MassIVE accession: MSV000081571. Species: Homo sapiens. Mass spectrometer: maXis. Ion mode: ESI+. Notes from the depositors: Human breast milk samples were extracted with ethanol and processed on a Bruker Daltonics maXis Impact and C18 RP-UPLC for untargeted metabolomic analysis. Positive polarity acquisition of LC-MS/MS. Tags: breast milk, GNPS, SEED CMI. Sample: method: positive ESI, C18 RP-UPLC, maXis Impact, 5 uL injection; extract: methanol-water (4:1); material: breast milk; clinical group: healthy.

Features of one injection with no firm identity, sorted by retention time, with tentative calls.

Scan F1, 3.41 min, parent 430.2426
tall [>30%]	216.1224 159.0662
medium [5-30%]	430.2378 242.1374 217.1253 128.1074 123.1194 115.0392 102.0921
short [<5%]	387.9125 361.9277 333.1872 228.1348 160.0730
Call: Tentative composition C21H36NO8+. A better scan would help confirm this.

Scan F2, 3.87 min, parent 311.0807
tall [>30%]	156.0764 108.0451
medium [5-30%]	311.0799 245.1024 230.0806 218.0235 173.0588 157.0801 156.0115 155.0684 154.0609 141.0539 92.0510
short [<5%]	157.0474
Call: Likely Sulfadimethoxine, COc1cc(NS(=O)(=O)c2ccc(N)cc2)nc(OC)n1 (C12H14N4O4S, [M+H]+). Class: Benzene and substituted derivatives. Estimated probability 0.78.
Assigned peaks: 311.0799 precursor; 218.0235 C6H8N3O4S+ from *S(=O)(=O)Nc1cc(OC)nc(OC)n1; 173.0588 C9H7N3O+•; 156.0764 C6H10N3O2+ from *Nc1cc(OC)nc(OC)n1; 156.0115 C6H6NO2S+ from *S(=O)(=O)c1ccc(N)cc1; 154.0609 C6H8N3O2+ from *Nc1cc(OC)nc(OC)n1; 108.0451 C6H6NO+
Ranked candidates for C12H14N4O4S [M+H]+: Sulfadimethoxine, COc1cc(NS(=O)(=O)c2ccc(N)cc2)nc(OC)n1: 78%; sulphamoprine, COc1cc(OC)nc(NS(=O)(=O)c2ccc(N)cc2)n1: 9%; Sulfadoxine, COc1ncnc(NS(=O)(=O)c2ccc(N)cc2)c1OC: 5%; none of these: 8%

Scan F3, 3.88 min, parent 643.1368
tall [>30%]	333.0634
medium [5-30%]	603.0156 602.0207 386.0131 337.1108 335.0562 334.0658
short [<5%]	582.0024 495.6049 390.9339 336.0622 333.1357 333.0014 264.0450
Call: Tentative composition C24H28N8NaO8S2+. A better scan would help confirm this. Estimated probability 0.78.

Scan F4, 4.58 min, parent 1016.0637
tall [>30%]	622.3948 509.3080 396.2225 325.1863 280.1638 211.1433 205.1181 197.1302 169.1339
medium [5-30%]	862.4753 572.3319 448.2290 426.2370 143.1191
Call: Fragments with one fitting formula: 169.1339 C9H17N2O+.

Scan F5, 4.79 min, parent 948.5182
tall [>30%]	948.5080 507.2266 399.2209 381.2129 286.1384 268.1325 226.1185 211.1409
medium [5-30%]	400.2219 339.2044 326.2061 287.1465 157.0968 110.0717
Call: Fragments with one fitting formula: 110.0717 C5H8N3+.

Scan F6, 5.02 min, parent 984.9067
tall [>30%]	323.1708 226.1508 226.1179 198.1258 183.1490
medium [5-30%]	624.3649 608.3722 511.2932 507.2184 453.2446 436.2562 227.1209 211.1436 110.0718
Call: Fragments with one fitting formula: 110.0718 C5H8N3+.

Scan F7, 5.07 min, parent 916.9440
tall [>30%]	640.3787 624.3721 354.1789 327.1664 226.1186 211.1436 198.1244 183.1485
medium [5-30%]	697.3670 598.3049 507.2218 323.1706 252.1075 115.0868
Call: Fragments with one fitting formula: 115.0868 C5H11N2O+.

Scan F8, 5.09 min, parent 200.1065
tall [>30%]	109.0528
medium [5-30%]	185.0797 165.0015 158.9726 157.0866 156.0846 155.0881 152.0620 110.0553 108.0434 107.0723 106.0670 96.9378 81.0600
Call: Ion C13H14NO+, likely [M+H]+ of C13H13NO; structure open. Class: Benzene and substituted derivatives. A better scan would help confirm this. Estimated probability 0.91.
Assigned peaks: 109.0528 C6H7NO+•; 107.0723 C7H9N+•

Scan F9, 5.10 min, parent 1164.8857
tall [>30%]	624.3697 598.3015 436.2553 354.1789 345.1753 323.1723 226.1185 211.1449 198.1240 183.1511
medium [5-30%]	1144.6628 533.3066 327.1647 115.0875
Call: Fragments with one fitting formula: 115.0875 C5H11N2O+.

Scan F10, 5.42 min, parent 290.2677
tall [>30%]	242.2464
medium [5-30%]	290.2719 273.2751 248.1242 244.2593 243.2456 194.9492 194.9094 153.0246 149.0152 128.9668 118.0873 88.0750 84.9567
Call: Ion formula C16H36NO3+; adduct and structure open. A better scan would help confirm this.

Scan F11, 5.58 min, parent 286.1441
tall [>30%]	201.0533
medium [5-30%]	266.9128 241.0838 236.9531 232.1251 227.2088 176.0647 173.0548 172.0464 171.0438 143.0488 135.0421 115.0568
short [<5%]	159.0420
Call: Ion formula C17H20NO3+; adduct and structure open. A better scan would help confirm this.

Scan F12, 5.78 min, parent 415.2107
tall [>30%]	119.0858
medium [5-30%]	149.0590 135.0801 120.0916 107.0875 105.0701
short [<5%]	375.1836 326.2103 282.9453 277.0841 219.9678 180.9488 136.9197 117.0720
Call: Tentative composition C22H32NaO6+. Estimated probability 0.54.
Assigned peaks: 135.0801 C9H11O+; 119.0858 C9H11+; 105.0701 C8H9+
Ranked candidates for C22H32O6 [M+Na]+: CC(=O)OC1(C)C(OC(=O)C2(C)OC2C)CCC2(C)CC(=O)C(=C(C)C)CC21: 47%; none of these: 53%

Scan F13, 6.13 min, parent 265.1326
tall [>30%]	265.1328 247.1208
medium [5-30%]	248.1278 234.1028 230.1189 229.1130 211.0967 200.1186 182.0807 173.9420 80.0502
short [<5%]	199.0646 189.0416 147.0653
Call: Tentative composition C17H17N2O+. A better scan would help confirm this.

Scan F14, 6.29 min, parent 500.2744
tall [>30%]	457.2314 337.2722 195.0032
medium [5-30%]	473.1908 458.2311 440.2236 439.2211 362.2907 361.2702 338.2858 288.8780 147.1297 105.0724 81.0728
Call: Ion formula C23H44NNaO7P+; adduct and structure open.

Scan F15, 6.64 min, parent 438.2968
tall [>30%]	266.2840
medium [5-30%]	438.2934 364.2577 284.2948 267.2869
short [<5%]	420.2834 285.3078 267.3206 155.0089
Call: Ion formula C21H45NO6P+; adduct and structure open. A better scan would help confirm this. Estimated probability 0.94.
Assigned peaks: 284.2948 C18H38NO+; 266.2840 C18H36N+
